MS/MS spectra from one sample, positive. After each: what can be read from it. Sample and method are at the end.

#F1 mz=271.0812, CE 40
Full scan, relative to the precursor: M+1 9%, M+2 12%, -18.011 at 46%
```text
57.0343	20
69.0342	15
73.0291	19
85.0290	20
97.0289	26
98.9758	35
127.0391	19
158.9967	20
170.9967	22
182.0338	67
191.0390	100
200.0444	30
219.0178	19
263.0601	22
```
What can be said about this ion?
Tentative composition C12H15O7+. This ion alone may not settle the call. Much of the strong signal is not assigned to this ion. Eluted at 94 s.

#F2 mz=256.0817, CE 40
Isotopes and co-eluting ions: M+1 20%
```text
124.0395	100 C6H6NO2+ (piece *[n+]1cccc(C(=O)[O-])c1)
133.0498	5 C5H9O4+ (piece *C1OC(CO)C(O)C1O)
140.0681	9
155.0815	7
216.1774	4
```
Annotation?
[M]+ of C11H14NO6, probably ribosylnicotinic acid, O=C([O-])c1ccc[n+](C2OC(CO)C(O)C2O)c1. Eluted at 95 s.
Structure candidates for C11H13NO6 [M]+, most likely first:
ribosylnicotinic acid, O=C([O-])c1ccc[n+](C2OC(CO)C(O)C2O)c1: 0.81
none of these: 0.19

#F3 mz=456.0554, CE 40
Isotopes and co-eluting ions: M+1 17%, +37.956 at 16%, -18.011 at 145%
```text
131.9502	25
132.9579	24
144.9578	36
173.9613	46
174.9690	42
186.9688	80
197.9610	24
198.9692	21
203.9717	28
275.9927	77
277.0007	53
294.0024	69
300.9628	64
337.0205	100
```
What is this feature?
Reads as inorganic or metal-containing ion. Eluted at 95 s.

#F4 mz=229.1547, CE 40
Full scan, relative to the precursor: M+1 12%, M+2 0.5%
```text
58.0658	2 C3H8N+
60.0815	3 C3H10N+ protonated trimethylamine
70.0657	15 C4H8N+ pyrrolinium (proline/pyrrolidine immonium)
114.0551	2 C5H8NO2+
114.0916	1 C6H12NO+
124.0758	2 C7H10NO+
142.0862	22 C7H12NO2+ (loss of C4H9NO)
170.0815	1 C8H12NO3+ (loss of C3H9N)
216.8204	1
229.1544	100 C11H21N2O3+ (precursor)
```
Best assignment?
[M]+ of C11H21N2O3, probably Tmap, CC(C(=O)N1CCCC1C(=O)[O-])[N+](C)(C)C. Eluted at 95 s.
Structure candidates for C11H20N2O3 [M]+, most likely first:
Tmap, CC(C(=O)N1CCCC1C(=O)[O-])[N+](C)(C)C: 0.70
none of these: 0.30

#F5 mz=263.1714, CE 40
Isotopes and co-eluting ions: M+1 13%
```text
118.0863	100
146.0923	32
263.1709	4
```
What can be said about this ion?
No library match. Ranked ion formulas (unconfirmed): C10H23N4O4+ (score 0.52, explains 61%). Top candidate: [M+H]+ of C10H22N4O4. Under C10H23N4O4+: peaks explained: 146.0923 C5H12N3O2+, 118.0863 C5H12NO2+. Eluted at 95 s.

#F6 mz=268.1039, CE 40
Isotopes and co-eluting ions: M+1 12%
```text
136.0617	100 C5H6N5+
152.0567	6 C5H6N5O+
268.1043	16 C10H14N5O4+ (precursor)
```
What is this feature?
[M+H]+ of C10H13N5O4; probably Adenosine, Nc1ncnc2c1ncn2C1OC(CO)C(O)C1O or a near isomer. Eluted at 95 s.
Structure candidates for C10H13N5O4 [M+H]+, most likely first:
Adenosine, Nc1ncnc2c1ncn2C1OC(CO)C(O)C1O: 0.45
none of these: 0.55

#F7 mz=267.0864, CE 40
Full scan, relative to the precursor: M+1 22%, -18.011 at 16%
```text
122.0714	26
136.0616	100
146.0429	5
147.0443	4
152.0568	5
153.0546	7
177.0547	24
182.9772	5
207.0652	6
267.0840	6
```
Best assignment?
Tentative composition C13H15O6+. This ion alone may not settle the call. Much of the strong signal is not assigned to this ion. Eluted at 96 s.

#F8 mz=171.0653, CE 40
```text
57.0707	19 C4H9+
72.0450	46
73.0291	14 C3H5O2+ (loss of C5H6O2)
83.0860	13 C6H11+ (loss of C2O4)
89.0714	45
96.0687	15
106.9640	13
111.0444	58 C6H7O2+ (loss of C2H4O2)
125.0711	19
128.9862	16
139.0025	15
139.0390	100 C7H7O3+ (loss of CH4O)
157.0180	21
158.0168	13
```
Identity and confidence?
Likely formula C8H10O4 ([M+H]+, ion C8H11O4+). This scan alone may not settle the call. The spectrum may be mixed. Eluted at 96 s.

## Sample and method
Sample origin: Triticum aestivum
MS platform: Thermo Q Exactive HF-X Orbitrap
Sample metadata: strain: Zhengmai 7698; material: grain; method: positive polarity, C18; extract: 80% methanol; chromatography: Reversed phase; Thermo Hypersil GOLD C18 (100 x 2.1mm, 1.9um); sample source: wheat grains
Study: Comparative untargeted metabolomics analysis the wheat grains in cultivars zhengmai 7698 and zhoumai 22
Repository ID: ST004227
